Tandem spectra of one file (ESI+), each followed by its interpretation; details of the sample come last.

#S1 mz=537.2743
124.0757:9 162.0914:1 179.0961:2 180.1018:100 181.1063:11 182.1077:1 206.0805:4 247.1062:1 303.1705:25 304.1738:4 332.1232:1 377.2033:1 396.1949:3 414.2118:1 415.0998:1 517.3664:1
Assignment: Low-mass fragments fit 124.0757 C7H10NO+. Formula candidates: C26H41N4O6S+ (82% of fragment height). It comes off at 254 s.

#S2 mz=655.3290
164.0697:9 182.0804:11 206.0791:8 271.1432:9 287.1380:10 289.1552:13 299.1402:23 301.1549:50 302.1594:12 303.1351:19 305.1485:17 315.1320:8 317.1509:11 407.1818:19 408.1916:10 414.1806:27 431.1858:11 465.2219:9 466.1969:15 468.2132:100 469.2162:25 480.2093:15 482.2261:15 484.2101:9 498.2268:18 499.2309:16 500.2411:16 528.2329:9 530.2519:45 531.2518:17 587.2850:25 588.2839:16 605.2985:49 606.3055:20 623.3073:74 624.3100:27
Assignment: Unknown. It comes off at 272 s.

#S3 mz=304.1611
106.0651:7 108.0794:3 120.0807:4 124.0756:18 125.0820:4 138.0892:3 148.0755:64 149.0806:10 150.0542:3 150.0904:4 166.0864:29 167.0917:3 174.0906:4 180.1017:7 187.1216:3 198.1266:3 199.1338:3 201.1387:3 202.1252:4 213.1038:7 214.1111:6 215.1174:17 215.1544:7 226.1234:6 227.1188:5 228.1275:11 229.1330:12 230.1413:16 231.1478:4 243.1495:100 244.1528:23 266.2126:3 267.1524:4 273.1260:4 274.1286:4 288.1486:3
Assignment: Low-mass fragments fit 124.0756 C7H10NO+. It comes off at 295 s.

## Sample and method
Organism: Acinonyx jubatus
Mass spectrometer: maXis
Preparation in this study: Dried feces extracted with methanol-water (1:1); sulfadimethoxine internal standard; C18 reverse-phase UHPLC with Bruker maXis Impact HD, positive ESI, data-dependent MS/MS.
Treatment: diet change to new meat diet
Health: healthy
Method: C18 positive ESI maXis
Material: feces
Study: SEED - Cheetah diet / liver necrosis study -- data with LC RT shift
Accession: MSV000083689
